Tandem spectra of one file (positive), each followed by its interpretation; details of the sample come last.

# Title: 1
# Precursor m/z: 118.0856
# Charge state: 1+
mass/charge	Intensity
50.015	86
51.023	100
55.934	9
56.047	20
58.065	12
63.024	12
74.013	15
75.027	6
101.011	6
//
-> Neutral losses: C2H4O2 to 58.065. Assigned ions: 58.065 C3H8N+, 51.023 C4H3+. Ion formula probably C5H12NO2+. Class: Carboxylic acids and derivatives. Estimated probability 0.67. Retention 1.1 min.

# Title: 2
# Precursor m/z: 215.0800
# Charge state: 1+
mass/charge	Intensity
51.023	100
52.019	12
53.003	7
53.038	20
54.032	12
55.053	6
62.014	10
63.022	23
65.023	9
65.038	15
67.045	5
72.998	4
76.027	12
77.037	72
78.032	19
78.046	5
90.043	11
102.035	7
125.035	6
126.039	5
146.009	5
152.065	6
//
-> Fragment formulas: 78.032 C5H4N+, 77.037 C6H5+, 65.038 C5H5+, 63.022 C5H3+, 53.038 C4H5+, 51.023 C4H3+. Ion formula probably C12H11N2O2+. Estimated probability 0.51. Retention 1.7 min.

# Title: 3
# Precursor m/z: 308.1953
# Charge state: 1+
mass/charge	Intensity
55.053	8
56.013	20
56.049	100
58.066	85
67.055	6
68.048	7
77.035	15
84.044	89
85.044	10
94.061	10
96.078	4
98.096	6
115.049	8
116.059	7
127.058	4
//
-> Peaks explained: 84.044 C4H6NO+, 58.066 C3H8N+, 56.049 C3H6N+, 56.013 C2H2NO+. Ion formula probably C16H26N3O3+. Estimated probability 0.53. Retention 1.4 min.

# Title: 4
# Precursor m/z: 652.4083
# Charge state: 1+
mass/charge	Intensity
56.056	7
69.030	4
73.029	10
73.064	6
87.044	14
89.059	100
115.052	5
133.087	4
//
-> Peaks explained: 89.059 C4H9O2+, 87.044 C4H7O2+, 73.064 C4H9O+, 73.029 C3H5O2+. Tentatively HO-PEG14-OH, OCCOCCOCCOCCOCCOCCOCCOCCOCCOCCOCCOCCOCCOCCO (C28H58O15, [M+NH4]+). Class: Organooxygen compounds. Estimated probability 0.63. Retention 1.1 min.
Structure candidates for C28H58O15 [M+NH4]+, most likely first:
- HO-PEG14-OH, OCCOCCOCCOCCOCCOCCOCCOCCOCCOCCOCCOCCOCCOCCO, p=63%
- other, p=37%

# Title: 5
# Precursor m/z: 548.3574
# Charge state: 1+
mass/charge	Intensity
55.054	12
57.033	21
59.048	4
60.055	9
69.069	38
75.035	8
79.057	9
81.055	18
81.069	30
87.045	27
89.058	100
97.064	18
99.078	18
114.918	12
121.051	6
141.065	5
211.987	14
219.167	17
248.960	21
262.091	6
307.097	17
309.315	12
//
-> Low-mass fragments fit 87.045 C4H7O2+, 69.069 C5H9+, 57.033 C3H5O+, 55.054 C4H7+. Retention 1.3 min.

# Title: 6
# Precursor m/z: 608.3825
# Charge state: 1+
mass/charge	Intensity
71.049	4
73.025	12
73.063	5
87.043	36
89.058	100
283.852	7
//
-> Fragment formulas: 89.058 C4H9O2+, 87.043 C4H7O2+, 71.049 C4H7O+. [M+NH4]+ of C26H54O14, probably HO-PEG13-OH, OCCOCCOCCOCCOCCOCCOCCOCCOCCOCCOCCOCCOCCO. Class: Organooxygen compounds. Estimated probability 0.74. Retention 1.1 min.
Structure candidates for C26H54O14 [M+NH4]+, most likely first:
- HO-PEG13-OH, OCCOCCOCCOCCOCCOCCOCCOCCOCCOCCOCCOCCOCCO, p=74%
- other, p=26%

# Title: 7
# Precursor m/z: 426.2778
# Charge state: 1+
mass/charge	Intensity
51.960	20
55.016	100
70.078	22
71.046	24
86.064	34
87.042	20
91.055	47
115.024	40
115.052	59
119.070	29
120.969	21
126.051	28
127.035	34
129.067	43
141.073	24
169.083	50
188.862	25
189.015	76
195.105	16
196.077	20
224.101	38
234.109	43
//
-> Low-mass fragments fit 119.070 C5H11O3+, 87.042 C4H7O2+, 55.016 C3H3O+. Retention 1.5 min.

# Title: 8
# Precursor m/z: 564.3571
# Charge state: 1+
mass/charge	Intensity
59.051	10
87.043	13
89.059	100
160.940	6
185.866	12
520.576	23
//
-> Main product ions: 89.059 C4H9O2+, 87.043 C4H7O2+. [M+NH4]+ of C24H50O13, probably dodecaethylene glycol, OCCOCCOCCOCCOCCOCCOCCOCCOCCOCCOCCOCCO. Estimated probability 0.82. Retention 1.1 min.
Structure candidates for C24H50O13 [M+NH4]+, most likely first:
- dodecaethylene glycol, OCCOCCOCCOCCOCCOCCOCCOCCOCCOCCOCCOCCO, p=82%
- other, p=18%

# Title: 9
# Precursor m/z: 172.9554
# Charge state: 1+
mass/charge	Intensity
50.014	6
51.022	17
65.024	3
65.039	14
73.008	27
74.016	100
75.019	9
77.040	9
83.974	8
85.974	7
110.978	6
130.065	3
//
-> Tentative formulas, best first: C7H3Cl2O+ 0.68. Retention 1.4 min.

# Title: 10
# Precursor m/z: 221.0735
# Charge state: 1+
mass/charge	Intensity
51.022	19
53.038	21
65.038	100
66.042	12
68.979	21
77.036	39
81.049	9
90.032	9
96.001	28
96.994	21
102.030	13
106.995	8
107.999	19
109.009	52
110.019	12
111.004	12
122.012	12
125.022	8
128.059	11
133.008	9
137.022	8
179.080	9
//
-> Fragments: 68.979 C3HS+, 65.038 C5H5+. Ion formula probably C11H13N2OS+. Some main peaks are unassigned, so the spectrum may be mixed. Retention 1.7 min.

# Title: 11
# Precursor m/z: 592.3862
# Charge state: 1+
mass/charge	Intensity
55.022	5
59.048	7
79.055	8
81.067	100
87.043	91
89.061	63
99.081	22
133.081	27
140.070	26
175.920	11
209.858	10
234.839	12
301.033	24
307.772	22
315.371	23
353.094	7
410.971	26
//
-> Low-mass fragments fit 89.061 C4H9O2+, 87.043 C4H7O2+, 79.055 C6H7+, 59.048 C3H7O+. Often a marker: 89.061 (polyethylene glycol unit); isomers are possible. Retention 1.3 min.

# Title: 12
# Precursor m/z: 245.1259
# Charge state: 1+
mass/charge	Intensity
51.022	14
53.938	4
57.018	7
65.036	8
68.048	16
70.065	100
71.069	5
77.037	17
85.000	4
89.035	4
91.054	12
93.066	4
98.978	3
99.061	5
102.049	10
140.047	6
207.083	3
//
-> Assigned ions: 77.037 C6H5+, 70.065 C4H8N+, 68.048 C4H6N+. Tentatively cyclo(L-Phe-D-Pro), O=C1NC(Cc2ccccc2)C(=O)N2CCCC12 or a related isomer (C14H16N2O2, [M+H]+). Estimated probability 0.69. Retention 1.3 min.
Structure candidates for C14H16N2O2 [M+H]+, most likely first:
- cyclo(L-Phe-D-Pro), O=C1NC(Cc2ccccc2)C(=O)N2CCCC12, p=69%
- other, p=31%

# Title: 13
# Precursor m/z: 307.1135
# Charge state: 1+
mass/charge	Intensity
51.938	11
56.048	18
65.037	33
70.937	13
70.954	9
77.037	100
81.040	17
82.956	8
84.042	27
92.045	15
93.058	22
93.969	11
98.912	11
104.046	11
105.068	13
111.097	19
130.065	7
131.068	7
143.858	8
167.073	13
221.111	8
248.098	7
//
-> Low-mass fragments fit 130.065 C9H8N+. Retention 1.2 min.

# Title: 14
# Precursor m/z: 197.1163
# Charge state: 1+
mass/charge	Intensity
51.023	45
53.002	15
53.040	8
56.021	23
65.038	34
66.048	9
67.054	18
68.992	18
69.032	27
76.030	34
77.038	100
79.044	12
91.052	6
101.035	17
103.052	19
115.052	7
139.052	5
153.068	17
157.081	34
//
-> Fragments: 77.038 C6H5+, 65.038 C5H5+, 51.023 C4H3+. Ion formula probably C11H17O3+. Estimated probability 0.79. Retention 1.7 min.

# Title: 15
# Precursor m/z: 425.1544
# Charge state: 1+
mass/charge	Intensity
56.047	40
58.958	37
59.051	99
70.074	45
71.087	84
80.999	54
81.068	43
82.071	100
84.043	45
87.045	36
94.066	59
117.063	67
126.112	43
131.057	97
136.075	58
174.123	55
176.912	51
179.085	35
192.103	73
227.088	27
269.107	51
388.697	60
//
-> Low-mass fragments fit 94.066 C6H8N+, 87.045 C4H7O2+. Retention 1.6 min.

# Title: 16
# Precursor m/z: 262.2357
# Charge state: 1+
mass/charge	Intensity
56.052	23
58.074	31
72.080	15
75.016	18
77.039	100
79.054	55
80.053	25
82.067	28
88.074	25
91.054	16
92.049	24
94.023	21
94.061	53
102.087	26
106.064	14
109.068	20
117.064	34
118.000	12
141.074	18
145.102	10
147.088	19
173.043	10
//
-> Ion formula probably C14H32NO3+. A better scan would help confirm this. Some main peaks are unassigned, so the spectrum may be mixed. Retention 1.4 min.

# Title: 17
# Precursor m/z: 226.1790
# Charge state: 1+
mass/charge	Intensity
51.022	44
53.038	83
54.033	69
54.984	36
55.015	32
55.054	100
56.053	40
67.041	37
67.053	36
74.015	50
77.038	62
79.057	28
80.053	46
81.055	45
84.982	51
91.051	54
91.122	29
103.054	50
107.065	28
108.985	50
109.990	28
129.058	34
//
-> Ion formula probably C13H24NO2+. The call may need more than this one scan. Some main peaks are unassigned, so the spectrum may be mixed. Retention 1.8 min.

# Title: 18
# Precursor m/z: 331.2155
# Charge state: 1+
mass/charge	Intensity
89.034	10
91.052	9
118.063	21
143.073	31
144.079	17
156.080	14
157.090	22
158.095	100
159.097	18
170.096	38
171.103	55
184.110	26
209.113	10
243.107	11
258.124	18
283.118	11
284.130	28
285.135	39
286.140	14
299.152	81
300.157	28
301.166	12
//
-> Main product ions: 184.110 C13H14N+, 170.096 C12H12N+, 158.095 C11H12N+, 156.080 C11H10N+, 144.079 C10H10N+, 91.052 C7H7+. Tentatively CN1C(=CC2=[N+](C)c3ccccc3C2(C)C)C(C)(C)c2ccccc21 (C23H27N2, [M]+). Some main peaks are unassigned, so the spectrum may be mixed. Retention 1.7 min.

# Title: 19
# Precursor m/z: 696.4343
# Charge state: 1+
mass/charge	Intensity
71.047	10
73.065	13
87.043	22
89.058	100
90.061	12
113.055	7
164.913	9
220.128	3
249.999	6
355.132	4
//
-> Low-mass fragments fit 89.058 C4H9O2+, 87.043 C4H7O2+. Often a marker: 89.058 (polyethylene glycol unit); isomers are possible. Retention 1.2 min.

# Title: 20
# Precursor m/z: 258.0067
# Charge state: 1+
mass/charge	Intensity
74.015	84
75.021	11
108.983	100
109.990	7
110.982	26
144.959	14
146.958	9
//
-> Ion formula probably C11H10Cl2NO2+. Estimated probability 0.50. Retention 1.8 min.

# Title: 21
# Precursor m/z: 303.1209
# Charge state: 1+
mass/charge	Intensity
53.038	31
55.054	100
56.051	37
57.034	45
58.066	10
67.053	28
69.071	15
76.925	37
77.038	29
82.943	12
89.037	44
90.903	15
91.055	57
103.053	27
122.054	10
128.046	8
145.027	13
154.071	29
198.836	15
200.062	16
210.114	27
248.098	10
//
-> Low-mass fragments fit 91.055 C7H7+, 69.071 C5H9+, 57.034 C3H5O+, 56.051 C3H6N+, 55.054 C4H7+. Often a marker: 91.055 (benzyl or tropylium); isomers are possible. Retention 1.5 min.

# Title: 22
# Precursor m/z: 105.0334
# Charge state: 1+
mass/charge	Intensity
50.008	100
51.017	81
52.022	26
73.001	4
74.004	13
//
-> Ion formula probably C7H5O+. A better scan would help confirm this. Some main peaks are unassigned, so the spectrum may be mixed. Retention 1.5 min.

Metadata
Species: Antarctic bacteria
Instrument: Agilent QTOF
Preparation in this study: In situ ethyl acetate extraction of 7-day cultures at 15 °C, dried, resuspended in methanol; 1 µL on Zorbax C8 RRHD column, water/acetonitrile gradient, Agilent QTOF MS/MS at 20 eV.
Run details: medium: ES
Dataset: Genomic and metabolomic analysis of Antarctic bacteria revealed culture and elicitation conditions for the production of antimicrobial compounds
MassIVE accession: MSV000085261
